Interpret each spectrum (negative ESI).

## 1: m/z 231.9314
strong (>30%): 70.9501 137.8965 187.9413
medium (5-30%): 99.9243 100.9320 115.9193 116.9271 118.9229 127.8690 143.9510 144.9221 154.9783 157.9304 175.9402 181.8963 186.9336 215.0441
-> Likely inorganic or metal-containing ion. Observed at 0.4 min. Collision energy 21.5.

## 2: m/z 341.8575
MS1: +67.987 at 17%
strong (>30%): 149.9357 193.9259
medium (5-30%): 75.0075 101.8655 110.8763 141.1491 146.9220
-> Likely inorganic or metal-containing ion. Observed at 0.4 min. Collision energy 21.5.

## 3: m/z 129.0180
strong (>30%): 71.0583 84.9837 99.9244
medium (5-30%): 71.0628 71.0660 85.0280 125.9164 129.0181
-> Likely inorganic or metal-containing ion. This scan alone may not settle the call. The spectrum may be mixed. Observed at 0.4 min. Collision energy 21.5.

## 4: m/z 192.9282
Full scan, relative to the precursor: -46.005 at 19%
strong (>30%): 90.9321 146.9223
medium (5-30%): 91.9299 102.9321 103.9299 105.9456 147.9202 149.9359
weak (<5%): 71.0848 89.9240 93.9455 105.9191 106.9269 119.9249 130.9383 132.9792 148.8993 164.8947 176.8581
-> Likely inorganic or metal-containing ion. Observed at 0.4 min. Collision energy 21.5.

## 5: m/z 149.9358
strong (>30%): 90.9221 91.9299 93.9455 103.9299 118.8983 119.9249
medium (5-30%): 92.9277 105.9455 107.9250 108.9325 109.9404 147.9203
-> Likely inorganic or metal-containing ion. Observed at 0.4 min. Collision energy 21.5.

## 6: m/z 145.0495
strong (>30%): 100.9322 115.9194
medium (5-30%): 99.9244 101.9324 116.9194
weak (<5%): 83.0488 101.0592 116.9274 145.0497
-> Likely inorganic or metal-containing ion. The spectrum may be mixed. Observed at 0.4 min. Collision energy 21.5.

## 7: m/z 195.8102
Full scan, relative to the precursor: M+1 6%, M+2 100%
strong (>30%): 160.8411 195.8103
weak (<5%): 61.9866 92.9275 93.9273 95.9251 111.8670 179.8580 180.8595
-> Likely inorganic or metal-containing ion. Observed at 0.4 min. Collision energy 21.5.

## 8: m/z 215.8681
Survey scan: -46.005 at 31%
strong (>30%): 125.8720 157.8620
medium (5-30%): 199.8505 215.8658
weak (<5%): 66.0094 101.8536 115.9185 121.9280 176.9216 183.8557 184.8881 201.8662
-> Likely inorganic or metal-containing ion. Observed at 0.4 min. Collision energy 21.5.

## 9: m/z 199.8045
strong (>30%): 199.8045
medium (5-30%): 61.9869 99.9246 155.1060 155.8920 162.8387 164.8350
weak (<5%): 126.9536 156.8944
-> Likely inorganic or metal-containing ion. The spectrum may be mixed. Observed at 0.4 min. Collision energy 21.5.

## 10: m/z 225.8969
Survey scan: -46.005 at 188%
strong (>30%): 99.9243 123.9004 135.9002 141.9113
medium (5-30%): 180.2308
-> Likely inorganic or metal-containing ion. Observed at 0.4 min. Collision energy 21.5.

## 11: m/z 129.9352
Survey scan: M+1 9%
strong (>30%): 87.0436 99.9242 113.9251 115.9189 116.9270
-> Likely inorganic or metal-containing ion. Observed at 0.5 min. Collision energy 21.5.

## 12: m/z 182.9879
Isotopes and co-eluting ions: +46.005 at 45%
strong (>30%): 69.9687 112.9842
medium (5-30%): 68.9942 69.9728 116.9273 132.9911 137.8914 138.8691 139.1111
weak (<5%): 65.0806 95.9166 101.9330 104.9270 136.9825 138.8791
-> Likely inorganic or metal-containing ion. This scan alone may not settle the call. Observed at 0.5 min. Collision energy 21.5.

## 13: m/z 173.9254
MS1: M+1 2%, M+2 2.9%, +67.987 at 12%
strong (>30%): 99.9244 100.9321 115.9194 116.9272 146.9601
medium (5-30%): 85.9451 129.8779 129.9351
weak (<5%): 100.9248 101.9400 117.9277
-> Likely inorganic or metal-containing ion. Observed at 0.5 min. Collision energy 21.5.

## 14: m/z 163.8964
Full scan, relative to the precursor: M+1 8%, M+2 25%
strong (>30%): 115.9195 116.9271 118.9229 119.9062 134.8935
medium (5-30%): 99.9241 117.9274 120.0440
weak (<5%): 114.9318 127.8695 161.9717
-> Likely inorganic or metal-containing ion. Observed at 0.5 min. Collision energy 21.5.

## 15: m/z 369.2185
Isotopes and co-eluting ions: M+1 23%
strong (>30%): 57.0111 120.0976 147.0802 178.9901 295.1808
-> Ion formula probably C22H29N2O3-. This scan alone may not settle the call. Observed at 0.5 min. Collision energy 21.5.

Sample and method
Source: Solanum lycopersicum
Instrument: Thermo Q Exactive Plus Orbitrap
Strain: Moneymaker
Extract: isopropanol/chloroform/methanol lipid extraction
Treatment: control (no waterlogging)
Method: C30 reversed phase, negative mode
Material: roots
Run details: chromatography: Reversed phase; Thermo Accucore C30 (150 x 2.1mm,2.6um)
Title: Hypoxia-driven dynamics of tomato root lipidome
